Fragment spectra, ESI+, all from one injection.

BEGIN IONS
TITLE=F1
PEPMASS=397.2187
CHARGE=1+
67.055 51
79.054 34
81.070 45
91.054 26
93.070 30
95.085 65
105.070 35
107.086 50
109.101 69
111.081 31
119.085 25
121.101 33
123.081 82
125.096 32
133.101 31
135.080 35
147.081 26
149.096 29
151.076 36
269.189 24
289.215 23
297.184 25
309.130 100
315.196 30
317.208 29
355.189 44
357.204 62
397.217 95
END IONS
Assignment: Small ions: 133.101 C10H13+, 125.096 C8H13O+, 121.101 C9H13+, 119.085 C9H11+, 111.081 C7H11O+, 109.101 C8H13+, 107.086 C8H11+, 105.070 C8H9+, 95.085 C7H11+, 93.070 C7H9+, 91.054 C7H7+, 81.070 C6H9+, 79.054 C6H7+, 67.055 C5H7+. Observed at 4.2 min.

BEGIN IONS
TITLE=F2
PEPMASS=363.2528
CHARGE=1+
55.055 3 C4H7+
67.055 7 C5H7+
69.070 3 C5H9+
71.049 9 C4H7O+
79.054 3 C6H7+
81.070 9 C6H9+
83.086 5 C6H11+
91.054 3 C7H7+
93.070 5 C7H9+
95.085 6 C7H11+
97.101 3 C7H13+
107.085 5 C8H11+
109.101 7 C8H13+
119.085 4 C9H11+
121.065 17
121.101 4 C9H13+
125.096 6 C8H13O+
155.107 4 C9H15O2+
155.143 6 C10H19O+
167.070 18 C9H11O3+
173.117 8 C9H17O3+
189.112 3 C9H17O4+
227.143 4
255.138 5
273.148 3
317.174 3
347.185 4
363.251 100 C22H35O4+ (precursor)
END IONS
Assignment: Ion formula probably C22H35O4+. Observed at 4.3 min.

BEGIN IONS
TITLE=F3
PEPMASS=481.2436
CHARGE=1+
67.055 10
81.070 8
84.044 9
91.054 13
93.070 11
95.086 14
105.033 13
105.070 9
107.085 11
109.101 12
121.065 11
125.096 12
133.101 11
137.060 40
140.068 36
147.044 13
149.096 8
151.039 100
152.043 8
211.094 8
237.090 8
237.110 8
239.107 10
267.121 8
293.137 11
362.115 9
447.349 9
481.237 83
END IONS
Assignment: Small ions: 133.101 C10H13+, 109.101 C8H13+, 107.085 C8H11+, 105.070 C8H9+, 95.086 C7H11+, 93.070 C7H9+, 91.054 C7H7+, 84.044 C4H6NO+, 81.070 C6H9+, 67.055 C5H7+. Observed at 4.3 min.

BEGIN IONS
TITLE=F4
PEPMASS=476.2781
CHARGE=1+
59.061 46
67.055 32 C5H7+
81.070 31 C6H9+
83.086 23 C6H11+
91.054 23 C7H7+
93.070 26 C7H9+
95.086 34 C7H11+
97.101 43 C7H13+
105.070 25 C8H9+
107.086 36 C8H11+
109.101 50 C8H13+
121.065 21
123.080 21 C8H11O+
125.096 61 C8H13O+
133.101 61 C10H13+
151.112 43 C10H15O+
161.097 27 C11H13O+
179.106 30 C11H15O2+
189.112 58 C9H17O4+
227.128 100 C12H19O4+
229.143 20 C12H21O4+
245.138 95
253.143 65 C14H21O4+
271.153 66
407.174 25
423.236 21
425.185 32
441.248 55
END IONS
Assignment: Ion C23H43NO7P+, likely [M+H]+ of C23H42NO7P; structure open. A better scan would help confirm this. Observed at 4.3 min.

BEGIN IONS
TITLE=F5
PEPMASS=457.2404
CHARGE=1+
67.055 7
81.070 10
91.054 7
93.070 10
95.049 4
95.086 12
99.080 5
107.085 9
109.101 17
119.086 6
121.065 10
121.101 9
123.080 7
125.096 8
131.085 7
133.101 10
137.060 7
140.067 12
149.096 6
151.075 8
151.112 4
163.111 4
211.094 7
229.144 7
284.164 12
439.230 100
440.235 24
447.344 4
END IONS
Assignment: Candidate ion formulas, none certain: C18H37N2O11+ 0.18. Losses from the precursor: H2O to 439.230. Small ions: 133.101 C10H13+, 131.085 C10H11+, 121.101 C9H13+, 119.086 C9H11+, 109.101 C8H13+, 107.085 C8H11+, 95.086 C7H11+, 93.070 C7H9+, 91.054 C7H7+, 81.070 C6H9+, 67.055 C5H7+. Observed at 4.3 min.

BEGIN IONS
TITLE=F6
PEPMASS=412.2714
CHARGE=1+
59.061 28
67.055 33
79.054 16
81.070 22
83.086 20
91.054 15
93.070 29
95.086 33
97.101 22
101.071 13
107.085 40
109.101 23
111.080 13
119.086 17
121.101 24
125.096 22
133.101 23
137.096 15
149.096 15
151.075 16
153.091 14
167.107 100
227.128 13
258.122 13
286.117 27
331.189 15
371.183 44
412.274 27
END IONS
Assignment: Small ions: 133.101 C10H13+, 121.101 C9H13+, 119.086 C9H11+, 109.101 C8H13+, 107.085 C8H11+, 101.071 C4H9N2O+, 97.101 C7H13+, 95.086 C7H11+, 93.070 C7H9+, 91.054 C7H7+, 83.086 C6H11+, 81.070 C6H9+, 79.054 C6H7+, 67.055 C5H7+, 59.061 C2H7N2+. Observed at 4.3 min.

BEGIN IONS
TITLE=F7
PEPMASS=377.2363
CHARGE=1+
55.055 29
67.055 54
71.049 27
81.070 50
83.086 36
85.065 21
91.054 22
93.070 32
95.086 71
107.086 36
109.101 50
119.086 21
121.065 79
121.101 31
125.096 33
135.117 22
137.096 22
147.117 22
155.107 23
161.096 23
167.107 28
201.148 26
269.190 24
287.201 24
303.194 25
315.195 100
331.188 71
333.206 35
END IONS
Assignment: Small ions: 147.117 C11H15+, 135.117 C10H15+, 121.101 C9H13+, 119.086 C9H11+, 109.101 C8H13+, 107.086 C8H11+, 95.086 C7H11+, 93.070 C7H9+, 91.054 C7H7+, 83.086 C6H11+, 81.070 C6H9+, 71.049 C4H7O+, 67.055 C5H7+, 55.055 C4H7+. Observed at 4.3 min.

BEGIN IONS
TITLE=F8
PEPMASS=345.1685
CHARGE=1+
55.055 29 C4H7+
67.055 45 C5H7+
81.070 68 C6H9+
83.086 42 C6H11+
93.070 51 C7H9+
95.085 78 C7H11+
97.101 48 C7H13+
99.080 29 C6H11O+
107.086 52 C8H11+
109.101 59 C8H13+
119.086 30 C9H11+
121.065 41
121.101 38 C9H13+
125.096 78 C8H13O+
133.101 39 C10H13+
153.091 30 C9H13O2+
173.117 34 C9H17O3+
187.112 50 C13H15O+
189.112 86 C9H17O4+
241.195 32
251.179 31
269.190 100
283.168 38 C19H23O2+ loss of CH2O3
287.199 38
293.210 30
301.178 41 C19H25O3+ loss of CO2
329.173 35
329.211 47
END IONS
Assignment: Ion C20H25O5+, likely [M+H]+ of C20H24O5; structure open. Observed at 4.4 min.

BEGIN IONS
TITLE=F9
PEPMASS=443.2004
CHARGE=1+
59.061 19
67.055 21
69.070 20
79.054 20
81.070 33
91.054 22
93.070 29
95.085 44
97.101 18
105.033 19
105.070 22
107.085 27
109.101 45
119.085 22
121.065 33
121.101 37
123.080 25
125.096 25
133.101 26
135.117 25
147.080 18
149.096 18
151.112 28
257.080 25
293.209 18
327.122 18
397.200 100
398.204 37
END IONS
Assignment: Small ions: 135.117 C10H15+, 133.101 C10H13+, 121.101 C9H13+, 119.085 C9H11+, 109.101 C8H13+, 107.085 C8H11+, 105.070 C8H9+, 97.101 C7H13+, 95.085 C7H11+, 93.070 C7H9+, 91.054 C7H7+, 81.070 C6H9+, 79.054 C6H7+, 69.070 C5H9+, 67.055 C5H7+, 59.061 C2H7N2+. Observed at 4.4 min.

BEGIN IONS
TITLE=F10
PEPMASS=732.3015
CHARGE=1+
109.101 4
121.028 10 C7H5O2+
121.065 16
131.049 4
137.060 100
138.063 3
151.039 7 C8H7O3+
151.075 8 C9H11O2+
161.060 6 C10H9O2+
165.055 26 C9H9O3+
167.070 8 C9H11O3+
175.075 7 C11H11O2+
181.050 16 C9H9O4+
187.075 10 C12H11O2+
193.086 3
265.085 3
271.095 3
279.101 4
307.095 6 C19H15O4+
335.091 39 C20H15O5+
336.096 17
365.191 4
367.118 42 C21H19O6+
367.207 3
367.246 11 C21H35O5+
368.120 18
389.229 21
409.257 17 C23H37O6+
END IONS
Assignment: Ion formula probably C40H46NO12+. Observed at 4.4 min.

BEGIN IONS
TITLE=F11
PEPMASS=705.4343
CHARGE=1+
121.065 2
123.081 2
227.128 2
319.225 4
323.197 3
337.175 3
341.209 3
355.188 14
356.191 3
357.204 22
358.207 17
359.182 5 C19H28NaO5+
359.220 29
360.223 5
369.204 100 C21H30NaO4+
370.207 39
371.211 4
373.199 6
END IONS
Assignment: Ion formula probably C41H62NaO8+. Another ion of the same compound would help confirm this. Observed at 4.5 min.

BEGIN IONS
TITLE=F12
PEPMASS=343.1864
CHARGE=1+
67.055 12 C5H7+
69.070 9 C5H9+
71.086 11 C5H11+
79.054 10 C6H7+
81.070 13 C6H9+
83.086 9 C6H11+
93.070 17 C7H9+
95.085 20 C7H11+
99.080 11 C6H11O+
105.070 16 C8H9+
107.049 8 C7H7O+
107.085 12 C8H11+
109.101 11 C8H13+
111.080 11 C7H11O+
119.086 13 C9H11+
121.101 14 C9H13+
123.080 13 C8H11O+
125.096 17 C8H13O+
135.080 9 C9H11O+
137.096 13 C9H13O+
151.075 12 C9H11O2+
165.091 8 C10H13O2+
167.107 12 C10H15O2+
169.087 8 C9H13O3+
273.184 8 C18H25O2+ loss of CH3NaO2
291.195 18 C18H27O3+ loss of CHNaO
309.206 7
343.188 100 C19H28NaO4+ (precursor)
END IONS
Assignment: Ion formula probably C19H28NaO4+. Another ion of the same compound would help confirm this. Observed at 4.5 min.

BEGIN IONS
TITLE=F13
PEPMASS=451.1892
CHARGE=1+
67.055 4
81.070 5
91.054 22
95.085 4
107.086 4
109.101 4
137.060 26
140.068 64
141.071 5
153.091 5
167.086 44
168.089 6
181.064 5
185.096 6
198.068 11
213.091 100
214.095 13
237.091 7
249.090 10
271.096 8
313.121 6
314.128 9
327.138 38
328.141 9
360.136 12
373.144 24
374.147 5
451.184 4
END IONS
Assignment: Losses from the precursor: C6H6 to 373.144. Small ions: 91.054 C7H7+, 81.070 C6H9+. Observed at 4.5 min.

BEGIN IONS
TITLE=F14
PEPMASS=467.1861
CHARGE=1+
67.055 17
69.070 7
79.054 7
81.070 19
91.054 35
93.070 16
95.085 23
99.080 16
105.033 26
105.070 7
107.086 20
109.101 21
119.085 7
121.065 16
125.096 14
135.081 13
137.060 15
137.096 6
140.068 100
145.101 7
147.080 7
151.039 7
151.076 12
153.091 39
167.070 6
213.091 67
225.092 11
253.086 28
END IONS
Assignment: Small ions: 145.101 C11H13+, 135.081 C9H11O+, 125.096 C8H13O+, 119.085 C9H11+, 109.101 C8H13+, 107.086 C8H11+, 105.070 C8H9+, 95.085 C7H11+, 93.070 C7H9+, 91.054 C7H7+, 81.070 C6H9+, 79.054 C6H7+, 69.070 C5H9+, 67.055 C5H7+. Observed at 4.5 min.

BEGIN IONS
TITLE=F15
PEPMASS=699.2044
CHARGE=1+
67.055 6 C5H7+
79.054 6 C6H7+
95.085 6 C7H11+
105.070 26 C8H9+
121.029 18 C7H5O2+
121.064 6
131.049 5 C9H7O+
133.065 34 C9H9O+
161.060 100 C10H9O2+
162.064 6
176.044 14 C8H9NaO3+•
177.055 20 C10H9O3+
184.050 17 C10H9NaO2+•
191.070 26 C11H11O3+
193.086 36 C11H13O3+
209.080 16 C11H13O4+
215.068 46 C11H12NaO3+
231.062 17 C11H12NaO4+
315.195 18
333.204 52
334.207 12
335.217 5
349.201 20 C20H29O5+
351.213 15
355.187 11 C20H28NaO4+
357.204 15
365.192 10
369.094 16 C18H18NaO7+
END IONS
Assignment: [M+Na]+ of C36H36O13; a weak lead is COc1cc(C(O)C(COC(=O)c2ccc(O)cc2)Oc2c(OC)cc(C=CCOC(=O)c3ccc(O)cc3)cc2OC)cc(OC)c1O or something close to it. Observed at 4.5 min.
Possible structures for C36H36O13 [M+Na]+ (probability): COc1cc(C(O)C(COC(=O)c2ccc(O)cc2)Oc2c(OC)cc(C=CCOC(=O)c3ccc(O)cc3)cc2OC)cc(OC)c1O (0.24) | Quiquelignan f, COc1ccc(C(O)C(COC(=O)c2ccc(O)cc2)Oc2c(OC)cc(C=CCOC(=O)c3ccc(O)cc3)cc2OC)c(OC)c1O (0.10) | something else (0.66)

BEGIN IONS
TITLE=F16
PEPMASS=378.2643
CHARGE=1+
67.055 20 C5H7+
69.070 13 C5H9+
71.086 22 C5H11+
81.070 27 C6H9+
83.086 15 C6H11+
91.054 14 C7H7+
93.070 16 C7H9+
95.086 25 C7H11+
97.101 15 C7H13+
99.080 19 C6H11O+
107.086 18 C8H11+
109.101 22 C8H13+
121.065 35
125.096 26 C8H13O+
133.101 14 C10H13+
173.118 19 C9H17O3+
189.112 20 C9H17O4+
251.179 17 C19H23+
269.189 37 C19H25O+
277.215 15 C18H29O2+
285.074 20
287.200 25 C19H27O2+ loss of C3H9NO2
315.195 73 C20H27O3+ loss of C2H9NO
316.198 21
331.188 19
333.205 100 C20H29O4+ loss of C2H7N
334.208 14
343.213 20
END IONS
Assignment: Ion C22H36NO4+, likely [M+NH4]+ of C22H32O4; structure open. A better scan would help confirm this. Observed at 4.5 min.

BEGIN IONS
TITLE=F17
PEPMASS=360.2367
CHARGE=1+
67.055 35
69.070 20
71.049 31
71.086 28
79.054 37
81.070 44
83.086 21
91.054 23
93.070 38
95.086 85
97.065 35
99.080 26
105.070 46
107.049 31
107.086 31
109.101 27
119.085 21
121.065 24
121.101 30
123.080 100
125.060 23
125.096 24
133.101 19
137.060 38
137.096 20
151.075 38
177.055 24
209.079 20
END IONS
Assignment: Candidate ion formulas, none certain: C18H34NO6+ 0.71. Assuming C18H34NO6+: main product ions: 177.055 C10H9O3+, 151.075 C9H11O2+, 137.096 C9H13O+, 133.101 C10H13+, 125.096 C8H13O+, 125.060 C7H9O2+, 123.080 C8H11O+, 121.101 C9H13+, 119.085 C9H11+, 109.101 C8H13+, 107.086 C8H11+, 107.049 C7H7O+, 105.070 C8H9+, 99.080 C6H11O+, 97.065 C6H9O+, 95.086 C7H11+, 93.070 C7H9+, 91.054 C7H7+, 83.086 C6H11+, 81.070 C6H9+, 79.054 C6H7+, 71.086 C5H11+, 71.049 C4H7O+, 69.070 C5H9+, 67.055 C5H7+. Observed at 4.5 min.

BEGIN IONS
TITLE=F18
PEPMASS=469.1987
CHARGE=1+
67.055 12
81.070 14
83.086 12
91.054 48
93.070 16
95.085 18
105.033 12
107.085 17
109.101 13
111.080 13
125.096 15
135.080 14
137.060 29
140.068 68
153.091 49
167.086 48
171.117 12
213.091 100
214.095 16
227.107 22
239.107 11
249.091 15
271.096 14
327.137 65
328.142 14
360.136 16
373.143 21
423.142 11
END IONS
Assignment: Small ions: 171.117 C13H15+, 109.101 C8H13+, 107.085 C8H11+, 95.085 C7H11+, 93.070 C7H9+, 91.054 C7H7+, 83.086 C6H11+, 81.070 C6H9+, 67.055 C5H7+. Observed at 4.6 min.

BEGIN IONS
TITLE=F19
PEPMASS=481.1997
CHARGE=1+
67.055 18 C5H7+
81.070 26 C6H9+
91.054 20 C7H7+
93.070 18 C7H9+
95.085 31 C7H11+
105.034 100 C7H5O+
105.070 19 C8H9+
107.049 23 C7H7O+
107.086 25 C8H11+
109.101 23 C8H13+
119.085 17 C9H11+
121.101 20 C9H13+
123.080 15 C8H11O+
133.101 16 C10H13+
135.081 13 C9H11O+
137.060 38
137.096 16 C9H13O+
140.068 57
151.075 22 C9H11O2+
225.092 32 C15H13O2+
227.106 20 C15H15O2+
237.091 95 C16H13O2+
238.096 14
239.106 20 C16H15O2+
251.107 29 C17H15O2+
275.164 14
375.159 74 C24H23O4+
376.163 22
END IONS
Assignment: Ion C31H29O5+, likely [M+H]+ of C31H28O5; structure open. Observed at 4.6 min.

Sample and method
Sample origin: Mus musculus
Mass spectrometer: Q Exactive
Preparation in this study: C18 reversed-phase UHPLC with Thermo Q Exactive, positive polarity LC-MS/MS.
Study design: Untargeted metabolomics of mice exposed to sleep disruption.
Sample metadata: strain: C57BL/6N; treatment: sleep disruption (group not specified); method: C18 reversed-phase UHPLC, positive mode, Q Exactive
Title: ONR MouseStudy
